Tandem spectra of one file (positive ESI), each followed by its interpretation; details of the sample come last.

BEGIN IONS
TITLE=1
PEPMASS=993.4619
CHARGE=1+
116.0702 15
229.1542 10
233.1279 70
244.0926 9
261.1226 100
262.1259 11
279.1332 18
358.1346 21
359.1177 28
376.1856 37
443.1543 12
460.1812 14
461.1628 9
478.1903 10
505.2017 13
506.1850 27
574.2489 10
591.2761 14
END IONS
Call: By mass alone: 116.0702 C5H10NO2+. No confident formula. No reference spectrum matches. Eluted at 8.3 min.

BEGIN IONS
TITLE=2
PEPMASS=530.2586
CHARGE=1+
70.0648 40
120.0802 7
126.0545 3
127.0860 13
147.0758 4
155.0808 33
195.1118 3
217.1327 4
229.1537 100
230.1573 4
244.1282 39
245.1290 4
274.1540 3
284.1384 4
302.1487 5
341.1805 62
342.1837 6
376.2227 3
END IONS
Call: By mass alone: 155.0808 C7H11N2O2+, 127.0860 C6H11N2O+, 120.0802 C8H10N+, 70.0648 C4H8N+. Tentative formulas, best first: C26H36N5O7+ (score 0.33, explains 94%). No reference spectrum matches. Eluted at 8.3 min.

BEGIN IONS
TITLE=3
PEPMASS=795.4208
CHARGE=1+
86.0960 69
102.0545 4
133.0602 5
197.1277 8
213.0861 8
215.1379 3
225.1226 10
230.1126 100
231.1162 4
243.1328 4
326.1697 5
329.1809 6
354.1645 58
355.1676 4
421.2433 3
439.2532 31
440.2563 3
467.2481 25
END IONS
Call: Ion C36H59N8O12+, likely [M+H]+ of C36H58N8O12; structure open. Class: Polypeptides. Eluted at 8.3 min.
Peak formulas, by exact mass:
86.0960 C5H12N+
102.0545 C4H8NO2+
133.0602 C4H9N2O3+
197.1277 C10H17N2O2+
213.0861 C9H13N2O4+
225.1226 C11H17N2O3+
230.1126 C9H16N3O4+
243.1328 C11H19N2O4+
326.1697 C15H24N3O5+
329.1809 C14H25N4O5+
354.1645 C16H24N3O6+

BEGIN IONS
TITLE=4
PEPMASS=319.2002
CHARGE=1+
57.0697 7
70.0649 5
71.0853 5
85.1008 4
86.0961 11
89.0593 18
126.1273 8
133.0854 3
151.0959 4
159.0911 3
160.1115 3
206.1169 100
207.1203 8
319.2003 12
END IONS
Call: Ion C18H27N2O3+, likely [M+H]+ of C18H26N2O3; structure open. Class: Carboxylic acids and derivatives. Eluted at 8.3 min.
Chance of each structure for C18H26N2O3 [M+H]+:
CC(C)CC1NC(C)(C)N(C(Cc2ccccc2)C(=O)O)C1=O (in silico): 0.10
not listed: 0.90
Peak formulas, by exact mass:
57.0697 C4H9+
70.0649 C4H8N+
71.0853 C5H11+
86.0961 C5H12N+
126.1273 C8H16N+
206.1169 C12H16NO2+
319.2003 C18H27N2O3+ precursor

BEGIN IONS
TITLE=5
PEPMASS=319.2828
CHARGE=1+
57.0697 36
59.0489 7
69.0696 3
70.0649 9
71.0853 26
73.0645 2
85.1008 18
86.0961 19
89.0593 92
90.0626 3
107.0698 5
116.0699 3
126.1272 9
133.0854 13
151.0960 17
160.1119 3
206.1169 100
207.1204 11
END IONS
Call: By mass alone: 151.0960 C6H15O4+, 133.0854 C6H13O3+, 126.1272 C8H16N+, 107.0698 C4H11O3+, 89.0593 C4H9O2+, 86.0961 C5H12N+, 85.1008 C6H13+, 71.0853 C5H11+, 70.0649 C4H8N+, 59.0489 C3H7O+, 57.0697 C4H9+. No confident formula. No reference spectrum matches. Eluted at 8.4 min.

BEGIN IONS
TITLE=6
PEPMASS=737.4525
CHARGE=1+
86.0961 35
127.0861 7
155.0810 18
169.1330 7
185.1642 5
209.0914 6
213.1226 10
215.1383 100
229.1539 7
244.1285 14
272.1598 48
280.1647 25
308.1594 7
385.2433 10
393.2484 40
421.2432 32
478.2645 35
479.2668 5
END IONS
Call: By mass alone: 169.1330 C9H17N2O+, 155.0810 C7H11N2O2+, 127.0861 C6H11N2O+, 86.0961 C5H12N+. No confident formula. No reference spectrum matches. Eluted at 8.4 min.

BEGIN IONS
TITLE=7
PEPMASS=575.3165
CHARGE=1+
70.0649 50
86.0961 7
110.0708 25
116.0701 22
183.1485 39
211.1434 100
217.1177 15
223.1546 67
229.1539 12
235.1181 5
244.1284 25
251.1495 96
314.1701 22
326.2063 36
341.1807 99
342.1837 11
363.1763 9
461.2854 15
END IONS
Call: Ion formula probably C28H43N6O7+. Eluted at 8.4 min.
Peak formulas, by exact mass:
70.0649 C4H8N+
86.0961 C5H12N+
110.0708 C5H8N3+
116.0701 C5H10NO2+
183.1485 C10H19N2O+
211.1434 C11H19N2O2+
217.1177 C9H17N2O4+
223.1546 C11H19N4O+
229.1539 C11H21N2O3+
235.1181 C11H15N4O2+
244.1284 C10H18N3O4+
251.1495 C12H19N4O2+
314.1701 C14H24N3O5+
326.2063 C16H28N3O4+
341.1807 C15H25N4O5+
363.1763 C16H23N6O4+
461.2854 C23H37N6O4+

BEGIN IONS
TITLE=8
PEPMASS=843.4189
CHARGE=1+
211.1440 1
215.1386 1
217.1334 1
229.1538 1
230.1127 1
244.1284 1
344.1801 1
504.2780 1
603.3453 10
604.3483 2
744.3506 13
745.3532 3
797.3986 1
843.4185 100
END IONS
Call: Ion C38H60N8NaO12+, likely [M+Na]+ of C38H60N8O12; structure open. This ion alone may not settle the call. Eluted at 8.4 min.
Peak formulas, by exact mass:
215.1386 C10H19N2O3+
217.1334 C13H17N2O+
229.1538 C11H21N2O3+
230.1127 C9H16N3O4+
244.1284 C10H18N3O4+
744.3506 C33H51N7NaO11+ loss of C5H9NO
843.4185 C38H60N8NaO12+ precursor

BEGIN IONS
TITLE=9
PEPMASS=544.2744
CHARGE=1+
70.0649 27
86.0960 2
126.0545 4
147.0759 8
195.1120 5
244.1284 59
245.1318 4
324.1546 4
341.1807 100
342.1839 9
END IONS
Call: Ion formula probably C27H38N5O7+. Eluted at 8.4 min.
Peak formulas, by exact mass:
70.0649 C4H8N+
147.0759 C5H11N2O3+
195.1120 C10H15N2O2+
244.1284 C10H18N3O4+
341.1807 C15H25N4O5+

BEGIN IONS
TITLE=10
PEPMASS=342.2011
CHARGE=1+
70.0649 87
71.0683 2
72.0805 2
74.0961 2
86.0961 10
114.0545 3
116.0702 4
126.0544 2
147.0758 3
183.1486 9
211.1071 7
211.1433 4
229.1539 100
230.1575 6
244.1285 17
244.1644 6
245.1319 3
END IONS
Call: Ion C16H28N3O5+, likely [M+H]+ of C16H27N3O5; structure open. Eluted at 8.4 min.
Peak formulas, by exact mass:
70.0649 C4H8N+
86.0961 C5H12N+
183.1486 C10H19N2O+
211.1071 C10H15N2O3+
229.1539 C11H21N2O3+
244.1285 C10H18N3O4+ loss of C6H10O
244.1644 C11H22N3O3+ loss of C5H6O2

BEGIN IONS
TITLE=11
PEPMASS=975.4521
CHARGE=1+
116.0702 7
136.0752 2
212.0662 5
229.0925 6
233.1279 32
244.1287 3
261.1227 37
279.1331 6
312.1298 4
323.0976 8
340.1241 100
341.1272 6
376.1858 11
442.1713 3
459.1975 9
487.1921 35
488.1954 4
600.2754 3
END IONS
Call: Ion formula probably C47H63N10O13+. Eluted at 8.4 min.
Peak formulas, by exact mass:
116.0702 C5H10NO2+
229.0925 C8H13N4O4+
233.1279 C13H17N2O2+
261.1227 C14H17N2O3+
279.1331 C14H19N2O4+
323.0976 C13H15N4O6+
340.1241 C13H18N5O6+

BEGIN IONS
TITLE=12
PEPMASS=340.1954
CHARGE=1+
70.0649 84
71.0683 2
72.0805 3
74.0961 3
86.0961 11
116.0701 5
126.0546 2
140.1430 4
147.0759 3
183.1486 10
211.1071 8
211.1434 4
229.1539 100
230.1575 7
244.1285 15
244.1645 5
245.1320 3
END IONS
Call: By mass alone: 86.0961 C5H12N+, 70.0649 C4H8N+. No confident formula. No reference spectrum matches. Eluted at 8.4 min.

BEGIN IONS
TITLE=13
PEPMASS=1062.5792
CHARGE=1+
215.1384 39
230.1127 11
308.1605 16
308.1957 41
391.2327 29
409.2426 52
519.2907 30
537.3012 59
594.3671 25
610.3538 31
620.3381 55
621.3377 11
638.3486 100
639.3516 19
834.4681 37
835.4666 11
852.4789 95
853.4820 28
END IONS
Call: Ion formula probably C49H80N11O15+. This ion alone may not settle the call. Eluted at 8.4 min.
Peak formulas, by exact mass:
215.1384 C10H19N2O3+
230.1127 C9H16N3O4+
308.1605 C16H18N7+
308.1957 C16H26N3O3+
852.4789 C39H66N9O12+

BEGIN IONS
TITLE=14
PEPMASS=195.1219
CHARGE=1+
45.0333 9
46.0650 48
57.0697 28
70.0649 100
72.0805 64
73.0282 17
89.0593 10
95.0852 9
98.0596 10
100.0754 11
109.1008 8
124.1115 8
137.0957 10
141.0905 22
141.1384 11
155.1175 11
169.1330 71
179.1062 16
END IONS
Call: Losses from the precursor: 3 H2O to 141.0905. By mass alone: 124.1115 C8H14N+, 100.0754 C5H10NO+, 98.0596 C5H8NO+, 95.0852 C7H11+, 89.0593 C4H9O2+, 72.0805 C4H10N+, 70.0649 C4H8N+, 57.0697 C4H9+, 46.0650 C2H8N+, 45.0333 C2H5O+. No confident formula. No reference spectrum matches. Eluted at 8.4 min.

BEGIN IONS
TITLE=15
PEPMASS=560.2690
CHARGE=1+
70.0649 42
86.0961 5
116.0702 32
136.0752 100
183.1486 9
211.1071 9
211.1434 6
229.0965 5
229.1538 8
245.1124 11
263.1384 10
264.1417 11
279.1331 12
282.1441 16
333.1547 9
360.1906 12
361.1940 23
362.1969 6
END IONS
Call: Ion C27H38N5O8+, likely [M+H]+ of C27H37N5O8; structure open. Eluted at 8.5 min.
Peak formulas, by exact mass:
70.0649 C4H8N+
86.0961 C5H12N+
116.0702 C5H10NO2+
136.0752 C8H10NO+
183.1486 C10H19N2O+
211.1071 C10H15N2O3+
211.1434 C11H19N2O2+
229.0965 C13H13N2O2+
229.1538 C11H21N2O3+
245.1124 C10H17N2O5+
263.1384 C14H19N2O3+
279.1331 C14H19N2O4+
282.1441 C13H20N3O4+
333.1547 C16H21N4O4+
360.1906 C19H26N3O4+
361.1940 C14H27N5O6+•

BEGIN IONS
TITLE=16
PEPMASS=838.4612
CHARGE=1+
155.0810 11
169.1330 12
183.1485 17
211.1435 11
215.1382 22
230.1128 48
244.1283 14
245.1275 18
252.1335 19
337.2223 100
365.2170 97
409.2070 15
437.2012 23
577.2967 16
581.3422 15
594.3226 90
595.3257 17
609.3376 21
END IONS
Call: By mass alone: 169.1330 C9H17N2O+, 155.0810 C7H11N2O2+. No confident formula. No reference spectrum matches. Eluted at 8.5 min.

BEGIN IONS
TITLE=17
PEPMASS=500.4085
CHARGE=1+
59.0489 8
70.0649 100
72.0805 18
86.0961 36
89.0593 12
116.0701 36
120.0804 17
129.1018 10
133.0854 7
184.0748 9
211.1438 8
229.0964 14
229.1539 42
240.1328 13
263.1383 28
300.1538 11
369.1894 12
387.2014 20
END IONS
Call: By mass alone: 133.0854 C6H13O3+, 129.1018 C6H13N2O+, 120.0804 C8H10N+, 116.0701 C5H10NO2+, 89.0593 C4H9O2+, 86.0961 C5H12N+, 72.0805 C4H10N+, 70.0649 C4H8N+, 59.0489 C3H7O+. No confident formula. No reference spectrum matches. Eluted at 8.5 min.

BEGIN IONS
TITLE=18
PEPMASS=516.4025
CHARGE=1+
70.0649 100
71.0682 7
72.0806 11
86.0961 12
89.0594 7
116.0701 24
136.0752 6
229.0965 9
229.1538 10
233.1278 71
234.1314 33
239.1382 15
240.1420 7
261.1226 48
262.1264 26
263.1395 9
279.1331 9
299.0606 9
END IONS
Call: Ion formula probably C32H54NO4+. This spectrum alone may not be enough to confirm it. Some main peaks are unassigned, so the spectrum may be mixed. Eluted at 8.5 min.

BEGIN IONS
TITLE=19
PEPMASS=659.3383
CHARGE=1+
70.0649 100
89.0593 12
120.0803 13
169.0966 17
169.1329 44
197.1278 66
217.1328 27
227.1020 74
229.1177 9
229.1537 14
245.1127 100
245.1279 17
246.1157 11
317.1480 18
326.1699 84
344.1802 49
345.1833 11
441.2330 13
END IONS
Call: Ion formula probably C32H47N6O9+. This ion alone may not settle the call. Eluted at 8.5 min.
Peak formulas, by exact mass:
70.0649 C4H8N+
120.0803 C8H10N+
169.0966 C8H13N2O2+
169.1329 C9H17N2O+
197.1278 C10H17N2O2+
217.1328 C13H17N2O+
227.1020 C10H15N2O4+
229.1177 C10H17N2O4+
229.1537 C11H21N2O3+
245.1279 C14H17N2O2+
317.1480 C17H21N2O4+
326.1699 C15H24N3O5+
344.1802 C15H26N3O6+
441.2330 C20H33N4O7+

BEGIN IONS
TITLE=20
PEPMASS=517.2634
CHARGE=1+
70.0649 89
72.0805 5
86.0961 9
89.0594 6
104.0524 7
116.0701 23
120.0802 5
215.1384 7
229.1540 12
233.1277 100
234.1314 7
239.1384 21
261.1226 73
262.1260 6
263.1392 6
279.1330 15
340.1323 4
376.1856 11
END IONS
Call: By mass alone: 120.0802 C8H10N+, 116.0701 C5H10NO2+, 89.0594 C4H9O2+, 86.0961 C5H12N+, 72.0805 C4H10N+, 70.0649 C4H8N+. Tentative formulas, best first: C26H37N4O7+ (score 0.30, explains 93%). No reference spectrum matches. Eluted at 8.5 min.

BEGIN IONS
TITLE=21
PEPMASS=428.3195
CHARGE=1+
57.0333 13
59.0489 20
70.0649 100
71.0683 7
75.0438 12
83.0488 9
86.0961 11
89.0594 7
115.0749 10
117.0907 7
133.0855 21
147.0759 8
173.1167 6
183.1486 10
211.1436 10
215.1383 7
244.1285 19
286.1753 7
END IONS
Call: Ion formula probably C20H46NO8+. This spectrum alone may not be enough to confirm it. Eluted at 8.5 min.
Peak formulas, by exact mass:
57.0333 C3H5O+
59.0489 C3H7O+
75.0438 C3H7O2+
83.0488 C5H7O+
89.0594 C4H9O2+
115.0749 C6H11O2+
117.0907 C6H13O2+
133.0855 C6H13O3+
173.1167 C9H17O3+

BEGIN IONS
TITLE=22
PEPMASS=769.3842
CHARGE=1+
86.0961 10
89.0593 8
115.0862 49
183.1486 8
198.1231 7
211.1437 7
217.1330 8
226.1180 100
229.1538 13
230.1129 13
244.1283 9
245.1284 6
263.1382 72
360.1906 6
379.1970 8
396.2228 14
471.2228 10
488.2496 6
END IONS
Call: Ion formula probably C37H53N8O10+. Eluted at 8.6 min.
Peak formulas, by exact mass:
86.0961 C5H12N+
115.0862 C5H11N2O+
183.1486 C10H19N2O+
198.1231 C9H16N3O2+
211.1437 C11H19N2O2+
217.1330 C13H17N2O+
226.1180 C10H16N3O3+
229.1538 C11H21N2O3+
230.1129 C9H16N3O4+
244.1283 C10H18N3O4+
245.1284 C14H17N2O2+
263.1382 C14H19N2O3+
360.1906 C19H26N3O4+
396.2228 C18H30N5O5+
488.2496 C24H34N5O6+

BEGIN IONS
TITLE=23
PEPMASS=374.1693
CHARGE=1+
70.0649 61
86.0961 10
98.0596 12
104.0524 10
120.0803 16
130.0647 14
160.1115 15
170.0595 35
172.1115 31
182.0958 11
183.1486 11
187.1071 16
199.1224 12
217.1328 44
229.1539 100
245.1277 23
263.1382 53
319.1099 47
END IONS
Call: Losses from the precursor: C5H7NO3 to 245.1277. Tentative formulas, best first: C19H24N3O5+ (score 0.59, explains 90%). The first would be C19H23N3O5 as [M+H]+. Under C19H24N3O5+: peaks explained: 263.1382 C14H19N2O3+, 245.1277 C14H17N2O2+, 217.1328 C13H17N2O+, 199.1224 C13H15N2+, 187.1071 C8H15N2O3+, 183.1486 C10H19N2O+, 182.0958 C13H12N+, 172.1115 C12H14N+, 170.0595 C11H8NO+, 160.1115 C11H14N+, 130.0647 C9H8N+, 120.0803 C8H10N+, 98.0596 C5H8NO+, 86.0961 C5H12N+, 70.0649 C4H8N+. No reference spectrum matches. Eluted at 8.6 min.

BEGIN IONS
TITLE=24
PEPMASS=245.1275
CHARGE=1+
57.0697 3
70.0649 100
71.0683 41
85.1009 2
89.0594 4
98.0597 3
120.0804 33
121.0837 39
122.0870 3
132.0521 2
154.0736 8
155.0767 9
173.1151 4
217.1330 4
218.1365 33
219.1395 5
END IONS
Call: [M+H]+ of C14H16N2O2; probably cyclo(L-Phe-D-Pro), O=C1NC(Cc2ccccc2)C(=O)N2CCCC12 or a near isomer. Eluted at 8.7 min.
Chance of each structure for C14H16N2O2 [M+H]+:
cyclo(L-Phe-D-Pro), O=C1NC(Cc2ccccc2)C(=O)N2CCCC12: 0.87
not listed: 0.13
Peak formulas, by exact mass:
70.0649 C4H8N+
120.0804 C8H10N+

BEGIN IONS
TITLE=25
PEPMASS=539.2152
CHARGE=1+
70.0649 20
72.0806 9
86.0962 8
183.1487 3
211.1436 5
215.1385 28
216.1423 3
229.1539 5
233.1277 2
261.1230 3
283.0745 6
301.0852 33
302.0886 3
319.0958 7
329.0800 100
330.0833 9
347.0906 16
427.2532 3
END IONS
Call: Tentative formulas, best first: C32H31N2O6+ (score 0.50, explains 92%). The first would be C32H30N2O6 as [M+H]+. Under C32H31N2O6+: peaks explained: 347.0906 C21H15O5+, 329.0800 C21H13O4+, 319.0958 C20H15O4+, 301.0852 C20H13O3+, 283.0745 C20H11O2+, 215.1385 C10H19N2O3+, 211.1436 C11H19N2O2+, 86.0962 C5H12N+, 72.0806 C4H10N+, 70.0649 C4H8N+. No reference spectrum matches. Eluted at 8.7 min.

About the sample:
Source: Archangium primigenium
Acquired on: Orbitrap Fusion
This injection: method: Orbitrap Fusion
Study: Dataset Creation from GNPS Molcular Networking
